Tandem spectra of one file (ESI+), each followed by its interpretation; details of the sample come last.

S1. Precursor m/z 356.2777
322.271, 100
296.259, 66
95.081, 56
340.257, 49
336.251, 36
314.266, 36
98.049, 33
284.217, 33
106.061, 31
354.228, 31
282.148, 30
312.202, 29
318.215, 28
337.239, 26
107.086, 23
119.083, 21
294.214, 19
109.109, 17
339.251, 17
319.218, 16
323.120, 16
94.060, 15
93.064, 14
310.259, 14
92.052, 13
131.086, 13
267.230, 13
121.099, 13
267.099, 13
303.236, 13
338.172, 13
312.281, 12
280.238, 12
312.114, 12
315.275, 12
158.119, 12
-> Precursor loses NH3 to 339.251, C2H2O to 314.266. Low-mass fragments fit 107.086 C8H11+. Elutes at 987 s.

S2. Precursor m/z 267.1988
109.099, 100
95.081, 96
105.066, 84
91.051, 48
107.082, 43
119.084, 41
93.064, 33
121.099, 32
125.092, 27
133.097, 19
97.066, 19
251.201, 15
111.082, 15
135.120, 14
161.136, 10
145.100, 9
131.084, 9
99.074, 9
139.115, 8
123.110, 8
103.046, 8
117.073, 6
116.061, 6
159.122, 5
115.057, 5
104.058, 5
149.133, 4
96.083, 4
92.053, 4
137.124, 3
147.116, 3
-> Low-mass fragments fit 111.082 C7H11O+, 97.066 C6H9O+. Elutes at 990 s.

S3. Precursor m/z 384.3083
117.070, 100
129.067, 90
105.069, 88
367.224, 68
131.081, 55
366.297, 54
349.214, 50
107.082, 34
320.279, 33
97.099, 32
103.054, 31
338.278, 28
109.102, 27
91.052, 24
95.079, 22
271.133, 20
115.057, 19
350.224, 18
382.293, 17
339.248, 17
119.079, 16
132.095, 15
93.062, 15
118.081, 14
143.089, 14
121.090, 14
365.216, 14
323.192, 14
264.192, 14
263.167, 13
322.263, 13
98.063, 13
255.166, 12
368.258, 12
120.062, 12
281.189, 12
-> Precursor loses H2O to 366.297, C2H7N to 339.248. Low-mass fragments fit 109.102 C8H13+. Elutes at 995 s.

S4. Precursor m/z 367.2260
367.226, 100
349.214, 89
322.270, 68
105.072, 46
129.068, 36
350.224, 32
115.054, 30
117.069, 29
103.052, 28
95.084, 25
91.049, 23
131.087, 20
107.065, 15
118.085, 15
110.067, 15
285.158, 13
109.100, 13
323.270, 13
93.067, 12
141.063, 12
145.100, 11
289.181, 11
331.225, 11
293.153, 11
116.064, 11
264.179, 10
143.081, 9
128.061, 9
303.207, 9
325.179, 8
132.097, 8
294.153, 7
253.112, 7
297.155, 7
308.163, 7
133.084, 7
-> Best ion formula, uncertain: C24H31O3+. Elutes at 998 s.
Assigned peaks: 95.084 = C7H11+ | 109.100 = C8H13+ | 115.054 = C9H7+ | 117.069 = C9H9+ | 129.068 = C10H9+ | 131.087 = C10H11+ | 145.100 = C11H13+ | 289.181 = C18H25O3+ (C6H6 lost) | 293.153 = C20H21O2+ (C4H10O lost) | 303.207 = C23H27+ (CH2O2 + H2O lost) | 325.179 = C21H25O3+ (C3H6 lost) | 349.214 = C24H29O2+ (H2O lost) | 367.226 = precursor

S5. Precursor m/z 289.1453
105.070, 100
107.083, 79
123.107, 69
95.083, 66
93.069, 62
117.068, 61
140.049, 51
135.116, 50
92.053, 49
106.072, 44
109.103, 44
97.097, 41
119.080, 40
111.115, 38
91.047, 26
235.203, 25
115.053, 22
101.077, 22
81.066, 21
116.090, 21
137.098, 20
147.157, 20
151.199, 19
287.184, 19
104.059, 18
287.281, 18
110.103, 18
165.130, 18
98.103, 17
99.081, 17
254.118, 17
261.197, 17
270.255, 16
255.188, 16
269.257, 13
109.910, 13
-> Best ion formula, uncertain: C17H21O4+. Much of the strong signal is not assigned to this ion. Elutes at 1001 s.

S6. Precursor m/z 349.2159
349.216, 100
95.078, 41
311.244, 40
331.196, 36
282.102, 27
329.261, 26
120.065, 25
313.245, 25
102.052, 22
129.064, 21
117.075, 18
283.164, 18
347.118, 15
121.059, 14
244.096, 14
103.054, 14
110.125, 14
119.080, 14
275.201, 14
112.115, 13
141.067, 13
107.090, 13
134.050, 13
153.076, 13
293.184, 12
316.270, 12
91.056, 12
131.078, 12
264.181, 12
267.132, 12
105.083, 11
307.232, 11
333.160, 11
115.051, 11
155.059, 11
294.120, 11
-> Low-mass fragments fit 120.065 C4H10NO3+, 119.080 C4H11N2O2+. Elutes at 1002 s.

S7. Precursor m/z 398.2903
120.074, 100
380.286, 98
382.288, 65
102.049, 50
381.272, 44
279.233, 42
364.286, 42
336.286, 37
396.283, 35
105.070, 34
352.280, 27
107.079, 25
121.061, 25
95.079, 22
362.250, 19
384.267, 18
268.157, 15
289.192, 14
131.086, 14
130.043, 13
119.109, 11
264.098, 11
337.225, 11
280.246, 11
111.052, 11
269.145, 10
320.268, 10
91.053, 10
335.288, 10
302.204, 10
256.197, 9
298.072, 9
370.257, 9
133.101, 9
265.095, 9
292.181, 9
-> Composition C22H40NO5+; not identified further. A better scan would help confirm this. Much of the strong signal is not assigned to this ion. Elutes at 1003 s.

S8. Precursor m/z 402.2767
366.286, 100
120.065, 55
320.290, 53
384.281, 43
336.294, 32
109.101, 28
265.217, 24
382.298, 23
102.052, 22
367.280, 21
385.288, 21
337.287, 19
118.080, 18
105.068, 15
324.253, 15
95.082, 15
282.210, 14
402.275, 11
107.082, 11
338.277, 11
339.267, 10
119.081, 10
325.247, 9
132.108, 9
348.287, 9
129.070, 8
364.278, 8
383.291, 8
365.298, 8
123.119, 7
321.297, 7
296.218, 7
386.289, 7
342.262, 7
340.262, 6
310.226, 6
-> Low-mass fragments fit 120.065 C4H10NO3+, 109.101 C8H13+. Elutes at 1005 s.

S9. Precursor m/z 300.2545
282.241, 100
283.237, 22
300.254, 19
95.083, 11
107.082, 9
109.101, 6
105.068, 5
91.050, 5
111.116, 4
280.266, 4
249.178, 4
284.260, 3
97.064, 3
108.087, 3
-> Likely formula C17H33NO3 ([M+H]+, ion C17H34NO3+). Elutes at 1006 s.
Assigned peaks: 105.068 = C8H9+ | 109.101 = C8H13+ | 282.241 = C17H32NO2+ (H2O lost) | 300.254 = precursor

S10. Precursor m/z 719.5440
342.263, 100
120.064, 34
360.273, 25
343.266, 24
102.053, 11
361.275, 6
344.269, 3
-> Best ion formula, uncertain: C38H75N2O10+. Another ion of the same compound would help confirm this. Elutes at 1013 s.
Assigned peaks: 102.053 = C4H8NO2+ | 120.064 = C4H10NO3+ | 342.263 = C19H36NO4+ | 360.273 = C19H38NO5+

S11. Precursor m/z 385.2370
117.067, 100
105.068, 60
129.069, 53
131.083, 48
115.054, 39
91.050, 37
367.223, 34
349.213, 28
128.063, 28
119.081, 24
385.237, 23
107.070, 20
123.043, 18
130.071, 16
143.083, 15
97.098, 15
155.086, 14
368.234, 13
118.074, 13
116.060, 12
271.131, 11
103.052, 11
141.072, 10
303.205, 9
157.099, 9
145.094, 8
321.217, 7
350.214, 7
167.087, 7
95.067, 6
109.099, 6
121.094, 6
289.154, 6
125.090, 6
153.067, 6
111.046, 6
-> Composition C24H33O4+; not identified further. Elutes at 1019 s.
Assigned peaks: 103.052 = C8H7+ | 105.068 = C8H9+ | 107.070 = C4H11O3+ | 109.099 = C8H13+ | 115.054 = C9H7+ | 123.043 = C7H7O2+ | 129.069 = C10H9+ | 131.083 = C10H11+ | 143.083 = C11H11+ | 153.067 = C12H9+ | 155.086 = C12H11+ | 157.099 = C12H13+ | 167.087 = C13H11+ | 271.131 = C17H19O3+ | 321.217 = C23H29O+ (CH2O2 + H2O lost) | 349.213 = C24H29O2+ (2 H2O lost) | 367.223 = C24H31O3+ (H2O lost) | 385.237 = precursor

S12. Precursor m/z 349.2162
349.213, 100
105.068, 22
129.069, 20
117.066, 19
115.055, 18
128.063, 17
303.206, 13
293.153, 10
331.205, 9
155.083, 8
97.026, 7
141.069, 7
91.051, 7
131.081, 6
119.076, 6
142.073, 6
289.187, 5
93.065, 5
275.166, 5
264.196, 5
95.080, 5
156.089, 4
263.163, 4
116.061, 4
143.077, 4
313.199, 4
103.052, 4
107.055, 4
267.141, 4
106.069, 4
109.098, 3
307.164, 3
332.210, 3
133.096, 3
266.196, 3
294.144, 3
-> Best ion formula, uncertain: C24H29O2+. May be an in-source fragment. Elutes at 1022 s.

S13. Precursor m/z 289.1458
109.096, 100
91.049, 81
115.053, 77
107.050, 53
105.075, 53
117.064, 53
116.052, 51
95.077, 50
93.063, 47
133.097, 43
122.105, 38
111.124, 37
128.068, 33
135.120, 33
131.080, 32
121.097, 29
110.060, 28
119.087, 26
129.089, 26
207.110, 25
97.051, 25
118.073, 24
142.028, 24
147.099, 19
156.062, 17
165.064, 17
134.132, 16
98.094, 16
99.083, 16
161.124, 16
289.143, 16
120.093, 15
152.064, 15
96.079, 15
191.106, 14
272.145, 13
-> Low-mass fragments fit 117.064 C4H9N2O2+, 98.094 C6H12N+. Elutes at 1023 s.

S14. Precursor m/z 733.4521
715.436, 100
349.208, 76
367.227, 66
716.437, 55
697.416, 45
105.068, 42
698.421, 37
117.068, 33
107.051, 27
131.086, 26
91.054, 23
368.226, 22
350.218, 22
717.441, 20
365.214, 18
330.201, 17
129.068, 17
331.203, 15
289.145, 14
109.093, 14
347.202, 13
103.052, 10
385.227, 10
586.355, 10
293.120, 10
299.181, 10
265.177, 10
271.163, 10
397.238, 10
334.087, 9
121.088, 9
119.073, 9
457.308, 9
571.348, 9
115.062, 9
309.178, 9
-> The ion at 367.227 would be the monomer if this is a proton-bound dimer. Precursor loses H2O to 715.436. Elutes at 1025 s.

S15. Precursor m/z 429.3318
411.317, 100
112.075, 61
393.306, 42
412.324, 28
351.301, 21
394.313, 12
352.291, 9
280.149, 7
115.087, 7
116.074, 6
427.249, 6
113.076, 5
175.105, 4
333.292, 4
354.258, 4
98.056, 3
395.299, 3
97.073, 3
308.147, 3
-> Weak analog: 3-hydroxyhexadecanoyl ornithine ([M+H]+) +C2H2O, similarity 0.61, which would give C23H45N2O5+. Precursor loses H2O to 411.317, 2 H2O to 393.306. Low-mass fragments fit 115.087 C5H11N2O+. Elutes at 1028 s.

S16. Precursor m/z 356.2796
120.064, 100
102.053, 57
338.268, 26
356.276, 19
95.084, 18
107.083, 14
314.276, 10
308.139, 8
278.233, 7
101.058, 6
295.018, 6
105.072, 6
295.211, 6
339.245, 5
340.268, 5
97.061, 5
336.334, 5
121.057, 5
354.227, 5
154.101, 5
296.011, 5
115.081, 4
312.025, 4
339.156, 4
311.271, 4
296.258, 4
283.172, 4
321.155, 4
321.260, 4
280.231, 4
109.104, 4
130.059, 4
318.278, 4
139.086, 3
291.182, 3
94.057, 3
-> Likely formula C20H37NO4 ([M+H]+, ion C20H38NO4+). Elutes at 1033 s.
Assigned peaks: 95.084 = C7H11+ | 101.058 = C5H9O2+ | 102.053 = C4H8NO2+ | 120.064 = C4H10NO3+ | 278.233 = C14H32NO4+ (C6H6 lost) | 338.268 = C20H36NO3+ (H2O lost) | 356.276 = precursor

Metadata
Species: Bacillus velezensis
Mass spectrometer: micrOTOF-Q II
Preparation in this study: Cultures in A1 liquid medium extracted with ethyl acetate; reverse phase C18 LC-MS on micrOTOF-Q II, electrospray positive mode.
Medium: A1 liquid medium
Material: bacterial culture extract
Method: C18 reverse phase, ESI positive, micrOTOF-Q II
Extract: ethyl acetate
Insecticidal activity class: C
Project: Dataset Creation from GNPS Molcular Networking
Keywords: Marine, Bacteria
